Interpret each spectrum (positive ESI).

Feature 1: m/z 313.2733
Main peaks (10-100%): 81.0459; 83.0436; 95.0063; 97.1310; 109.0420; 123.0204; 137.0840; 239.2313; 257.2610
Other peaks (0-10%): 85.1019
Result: Tentative composition C19H37O3+. This scan alone may not settle the call. It comes off at 61.1 min.

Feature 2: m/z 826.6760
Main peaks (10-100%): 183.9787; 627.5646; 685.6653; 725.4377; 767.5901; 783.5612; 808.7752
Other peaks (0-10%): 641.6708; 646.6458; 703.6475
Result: Tentative composition C48H92NO9+. This scan alone may not settle the call. It comes off at 60.4 min.

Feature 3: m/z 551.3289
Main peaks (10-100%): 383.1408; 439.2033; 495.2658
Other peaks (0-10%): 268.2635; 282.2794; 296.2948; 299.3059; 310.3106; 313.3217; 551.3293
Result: Tentatively bis(2,4-ditert-butylphenyl) phenyl phosphate, CC(C)(C)c1ccc(OP(=O)(Oc2ccccc2)Oc2ccc(C(C)(C)C)cc2C(C)(C)C)c(C(C)(C)C)c1 (C34H47O4P, [M+H]+). Class: Organic phosphoric acids and derivatives. (p = 0.54). It comes off at 58.8 min.
Possible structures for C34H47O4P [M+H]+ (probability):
- bis(2,4-ditert-butylphenyl) phenyl phosphate, CC(C)(C)c1ccc(OP(=O)(Oc2ccccc2)Oc2ccc(C(C)(C)C)cc2C(C)(C)C)c(C(C)(C)C)c1 54%
- not listed 46%
Annotated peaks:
- 551.3293 = precursor
- 495.2658 = C30H40O4P+ (loss of C4H8)
- 439.2033 = C26H32O4P+
- 383.1408 = C22H24O4P+

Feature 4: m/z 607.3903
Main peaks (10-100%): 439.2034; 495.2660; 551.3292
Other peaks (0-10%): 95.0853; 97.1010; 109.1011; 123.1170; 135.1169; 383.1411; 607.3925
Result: Likely formula C38H55O4P ([M+H]+, ion C38H56O4P+). Class: Organic phosphoric acids and derivatives. (p = 0.87). It comes off at 58.9 min.
Possible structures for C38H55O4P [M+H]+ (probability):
- CC(C)(C)c1ccc(OP(=O)(Oc2ccc(C(C)(C)C)cc2C(C)(C)C)Oc2ccc(C(C)(C)C)cc2C(C)(C)C)cc1 (in silico) 16%
- (2-tert-butylphenyl) bis(2,4-ditert-butylphenyl) phosphate, CC(C)(C)c1ccc(OP(=O)(Oc2ccccc2C(C)(C)C)Oc2ccc(C(C)(C)C)cc2C(C)(C)C)c(C(C)(C)C)c1 4%
- not listed 80%
Annotated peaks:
- 607.3925 = precursor
- 551.3292 = C34H48O4P+ (loss of C4H8)
- 495.2660 = C30H40O4P+
- 439.2034 = C26H32O4P+
- 95.0853 = C7H11+

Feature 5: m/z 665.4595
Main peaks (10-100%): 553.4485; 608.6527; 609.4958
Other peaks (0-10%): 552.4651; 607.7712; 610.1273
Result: Tentative composition C42H64O4P+. What was isolated is the M+2 isotope of that ion. It comes off at 58.7 min.

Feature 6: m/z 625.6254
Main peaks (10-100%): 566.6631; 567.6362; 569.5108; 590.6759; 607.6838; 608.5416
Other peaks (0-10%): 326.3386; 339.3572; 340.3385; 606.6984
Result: Likely inorganic or metal-containing ion. (p = 0.65). It comes off at 60.5 min.

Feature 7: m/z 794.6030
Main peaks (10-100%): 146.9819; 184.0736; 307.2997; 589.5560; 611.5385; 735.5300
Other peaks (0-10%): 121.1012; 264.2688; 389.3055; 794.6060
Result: A weak lead: PC O-36:2, C44H86NO7P, [M+Na]+. (p = 0.66). It comes off at 61.1 min.
Annotated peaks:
- 794.6060 = precursor
- 735.5300 = C41H77NaO7P+ (loss of C3H9N)
- 589.5560 = C39H73O3+
- 389.3055 = C25H41O3+
- 307.2997 = C21H39O+
- 264.2688 = C18H34N+
- 146.9819 = C2H5NaO4P+
- 121.1012 = C9H13+

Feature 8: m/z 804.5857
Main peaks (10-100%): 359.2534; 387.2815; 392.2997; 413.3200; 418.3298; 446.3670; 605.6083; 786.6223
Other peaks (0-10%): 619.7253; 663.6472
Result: The ion is C47H83NO7P+. This scan alone may not settle the call. It comes off at 59.6 min.

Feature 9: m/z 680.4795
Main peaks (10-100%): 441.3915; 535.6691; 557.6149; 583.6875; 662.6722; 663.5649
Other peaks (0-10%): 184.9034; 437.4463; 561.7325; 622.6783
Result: Tentative composition C42H67NO4P+. This ion alone may not settle the call. Much of the strong signal is not assigned to this ion. It comes off at 58.7 min.

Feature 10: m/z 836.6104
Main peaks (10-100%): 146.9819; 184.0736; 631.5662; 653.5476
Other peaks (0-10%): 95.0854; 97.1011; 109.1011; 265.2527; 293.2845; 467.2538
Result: A weak lead: PC 38:2, C46H88NO8P, [M+Na]+. This scan alone may not settle the call. (p = 0.56). It comes off at 59.3 min.
Annotated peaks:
- 467.2538 = C23H41NaO6P+
- 146.9819 = C2H5NaO4P+
- 109.1011 = C8H13+
- 95.0854 = C7H11+

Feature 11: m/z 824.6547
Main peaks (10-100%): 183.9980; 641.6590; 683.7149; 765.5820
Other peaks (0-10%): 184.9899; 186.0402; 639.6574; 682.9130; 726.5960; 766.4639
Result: Tentative composition C48H91NO7P+. This scan alone may not settle the call. It comes off at 60.8 min.

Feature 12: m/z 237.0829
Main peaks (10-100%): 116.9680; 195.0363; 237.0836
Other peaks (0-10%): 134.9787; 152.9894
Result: Probably not a sample metabolite as such: calcium adduct ion, CaC8H21O3S+. (p = 0.93). It comes off at 59.9 min.

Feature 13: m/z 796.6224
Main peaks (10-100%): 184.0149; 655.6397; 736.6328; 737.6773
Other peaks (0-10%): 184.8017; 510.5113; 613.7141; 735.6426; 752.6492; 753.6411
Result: Tentative composition C46H87NO7P+. This scan alone may not settle the call. (p = 0.71). It comes off at 59.0 min.
Annotated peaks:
- 655.6397 = C45H83O2+

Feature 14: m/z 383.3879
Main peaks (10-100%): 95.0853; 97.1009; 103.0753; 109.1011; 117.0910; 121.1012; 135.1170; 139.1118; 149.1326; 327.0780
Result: Likely formula C25H50O2 ([M+H]+, ion C25H51O2+). Class: Fatty Acyls. (p = 0.87). It comes off at 59.7 min.
Possible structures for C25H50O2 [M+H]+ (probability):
- Methyl tetracosanoate, CCCCCCCCCCCCCCCCCCCCCCCC(=O)OC 38%
- not listed 62%
Annotated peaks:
- 149.1326 = C11H17+
- 139.1118 = C9H15O+
- 135.1170 = C10H15+
- 121.1012 = C9H13+
- 117.0910 = C6H13O2+
- 109.1011 = C8H13+
- 103.0753 = C5H11O2+
- 97.1009 = C7H13+
- 95.0853 = C7H11+

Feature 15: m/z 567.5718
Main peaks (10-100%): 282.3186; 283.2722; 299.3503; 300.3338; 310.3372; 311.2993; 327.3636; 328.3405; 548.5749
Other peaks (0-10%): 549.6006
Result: Tentative composition C36H73N2O2+. What was isolated is the M+2 isotope of that ion. It comes off at 60.3 min.

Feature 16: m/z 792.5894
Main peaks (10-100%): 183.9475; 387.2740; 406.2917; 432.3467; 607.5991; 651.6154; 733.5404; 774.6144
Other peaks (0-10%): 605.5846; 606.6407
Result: Tentative composition C46H83NO7P+. It comes off at 60.2 min.

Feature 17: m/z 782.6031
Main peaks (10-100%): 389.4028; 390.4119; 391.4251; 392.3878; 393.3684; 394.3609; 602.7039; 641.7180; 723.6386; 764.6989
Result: Tentative composition C45H85NO7P+. This scan alone may not settle the call. It comes off at 60.3 min.

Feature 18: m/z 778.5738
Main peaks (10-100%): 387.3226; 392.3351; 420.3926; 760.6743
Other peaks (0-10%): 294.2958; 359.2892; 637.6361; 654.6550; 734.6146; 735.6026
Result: The ion is C45H81NO7P+. This scan alone may not settle the call. It comes off at 59.7 min.

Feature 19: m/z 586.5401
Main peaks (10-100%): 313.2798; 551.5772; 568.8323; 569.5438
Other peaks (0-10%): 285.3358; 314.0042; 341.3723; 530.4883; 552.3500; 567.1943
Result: The ion is C35H72NO5+. Much of the strong signal is not assigned to this ion. It comes off at 61.0 min.

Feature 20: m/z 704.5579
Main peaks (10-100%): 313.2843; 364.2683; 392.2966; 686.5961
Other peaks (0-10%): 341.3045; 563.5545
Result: The ion is C39H79NO7P+. This scan alone may not settle the call. Much of the strong signal is not assigned to this ion. It comes off at 60.6 min.

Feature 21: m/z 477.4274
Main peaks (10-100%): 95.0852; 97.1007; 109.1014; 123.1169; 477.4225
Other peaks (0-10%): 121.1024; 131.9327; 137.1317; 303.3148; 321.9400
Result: Low-mass fragments fit 123.1169 C9H15+, 109.1014 C8H13+, 97.1007 C7H13+, 95.0852 C7H11+. No formula scored well. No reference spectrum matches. It comes off at 59.8 min.

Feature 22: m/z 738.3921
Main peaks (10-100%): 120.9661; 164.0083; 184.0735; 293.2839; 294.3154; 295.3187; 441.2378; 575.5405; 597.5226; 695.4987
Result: No formula scored well. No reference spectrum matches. It comes off at 59.4 min.

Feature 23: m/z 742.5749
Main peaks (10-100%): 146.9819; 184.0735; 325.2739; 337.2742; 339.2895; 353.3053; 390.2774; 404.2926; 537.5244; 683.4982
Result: Tentative composition C42H81NO7P+. It comes off at 59.6 min.
Annotated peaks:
- 537.5244 = C35H69O3+
- 404.2926 = C21H43NO4P+
- 390.2774 = C20H41NO4P+
- 353.3053 = C22H41O3+
- 339.2895 = C21H39O3+
- 337.2742 = C21H37O3+
- 325.2739 = C20H37O3+
- 184.0735 = C5H15NO4P+

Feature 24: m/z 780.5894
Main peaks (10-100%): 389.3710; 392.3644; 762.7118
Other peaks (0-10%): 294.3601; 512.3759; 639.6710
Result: Tentative composition C45H83NO7P+. (p = 0.71). It comes off at 60.5 min.

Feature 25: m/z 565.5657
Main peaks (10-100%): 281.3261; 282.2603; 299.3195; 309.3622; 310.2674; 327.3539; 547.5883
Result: The ion is C36H73N2O2+. This scan alone may not settle the call. Much of the strong signal is not assigned to this ion. It comes off at 60.2 min.

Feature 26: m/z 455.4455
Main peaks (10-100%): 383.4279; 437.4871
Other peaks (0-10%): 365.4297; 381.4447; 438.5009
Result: Tentative composition C29H59O3+. This scan alone may not settle the call. Much of the strong signal is not assigned to this ion. It comes off at 59.8 min.

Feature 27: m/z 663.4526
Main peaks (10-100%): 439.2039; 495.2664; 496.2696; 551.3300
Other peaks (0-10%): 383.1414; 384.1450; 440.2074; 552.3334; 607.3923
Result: [M+H]+ of C42H63O4P, probably Tris(2,4-di-tert-butylphenyl)phosphate, CC(C)(C)c1ccc(OP(=O)(Oc2ccc(C(C)(C)C)cc2C(C)(C)C)Oc2ccc(C(C)(C)C)cc2C(C)(C)C)c(C(C)(C)C)c1. Class: Organic phosphoric acids and derivatives. (p = 0.83). It comes off at 58.6 min.
Possible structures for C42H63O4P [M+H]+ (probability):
- Tris(2,4-di-tert-butylphenyl)phosphate, CC(C)(C)c1ccc(OP(=O)(Oc2ccc(C(C)(C)C)cc2C(C)(C)C)Oc2ccc(C(C)(C)C)cc2C(C)(C)C)c(C(C)(C)C)c1 83%
- not listed 17%
Annotated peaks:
- 551.3300 = C34H48O4P+
- 495.2664 = C30H40O4P+
- 439.2039 = C26H32O4P+
- 383.1414 = C22H24O4P+

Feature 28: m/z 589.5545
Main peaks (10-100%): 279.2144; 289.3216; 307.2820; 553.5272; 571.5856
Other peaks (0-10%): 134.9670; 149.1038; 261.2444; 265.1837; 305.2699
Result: The ion is C39H73O3+. This scan alone may not settle the call. Much of the strong signal is not assigned to this ion. It comes off at 60.6 min.

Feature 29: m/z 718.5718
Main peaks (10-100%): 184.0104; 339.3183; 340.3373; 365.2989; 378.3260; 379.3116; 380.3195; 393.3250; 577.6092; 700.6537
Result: Tentative composition C40H81NO7P+. This scan alone may not settle the call. (p = 0.67). It comes off at 59.3 min.
Annotated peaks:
- 393.3250 = C24H43NO3+•

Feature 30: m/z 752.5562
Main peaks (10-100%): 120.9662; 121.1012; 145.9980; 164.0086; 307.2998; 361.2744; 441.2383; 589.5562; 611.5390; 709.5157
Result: Neutral losses: C2H8NO4P to 611.5390. Low-mass fragments fit 121.1012 C9H13+. No formula scored well. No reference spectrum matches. It comes off at 61.0 min.

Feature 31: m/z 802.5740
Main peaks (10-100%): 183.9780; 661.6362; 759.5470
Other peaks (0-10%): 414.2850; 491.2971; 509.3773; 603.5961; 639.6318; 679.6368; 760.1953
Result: Tentative composition C45H82NNaO7P+. This scan alone may not settle the call. It comes off at 60.4 min.

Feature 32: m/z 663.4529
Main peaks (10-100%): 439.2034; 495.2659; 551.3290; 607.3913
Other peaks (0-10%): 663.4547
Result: Likely Tris(2,4-di-tert-butylphenyl)phosphate, CC(C)(C)c1ccc(OP(=O)(Oc2ccc(C(C)(C)C)cc2C(C)(C)C)Oc2ccc(C(C)(C)C)cc2C(C)(C)C)c(C(C)(C)C)c1 or a close isomer (C42H63O4P, [M+H]+). Class: Organic phosphoric acids and derivatives. (p = 0.75). It comes off at 60.8 min.
Possible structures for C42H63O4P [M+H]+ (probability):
- Tris(2,4-di-tert-butylphenyl)phosphate, CC(C)(C)c1ccc(OP(=O)(Oc2ccc(C(C)(C)C)cc2C(C)(C)C)Oc2ccc(C(C)(C)C)cc2C(C)(C)C)c(C(C)(C)C)c1 40%
- tris(3,5-ditert-butylphenyl) phosphate, CC(C)(C)c1cc(OP(=O)(Oc2cc(C(C)(C)C)cc(C(C)(C)C)c2)Oc2cc(C(C)(C)C)cc(C(C)(C)C)c2)cc(C(C)(C)C)c1 4%
- not listed 56%
Annotated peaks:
- 663.4547 = precursor
- 607.3913 = C38H56O4P+ (loss of C4H8)
- 551.3290 = C34H48O4P+
- 495.2659 = C30H40O4P+
- 439.2034 = C26H32O4P+

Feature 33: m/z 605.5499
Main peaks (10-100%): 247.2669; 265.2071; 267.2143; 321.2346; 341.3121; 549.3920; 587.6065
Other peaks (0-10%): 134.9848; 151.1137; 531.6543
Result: Tentative composition C39H73O4+. It comes off at 59.9 min.

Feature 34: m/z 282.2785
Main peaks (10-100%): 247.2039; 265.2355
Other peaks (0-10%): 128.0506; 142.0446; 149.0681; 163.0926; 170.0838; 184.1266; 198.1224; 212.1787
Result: Tentative composition C18H36NO+. Much of the strong signal is not assigned to this ion. It comes off at 60.1 min.

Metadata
Organism: Homo sapiens
Acquired on: LTQ Orbitrap Velos
Sample: material: Calu-3 2B4 cells; treatment: MERS-CoV delta4b mutant infection; time: 3 hours; method: lipidomics, positive mode
Data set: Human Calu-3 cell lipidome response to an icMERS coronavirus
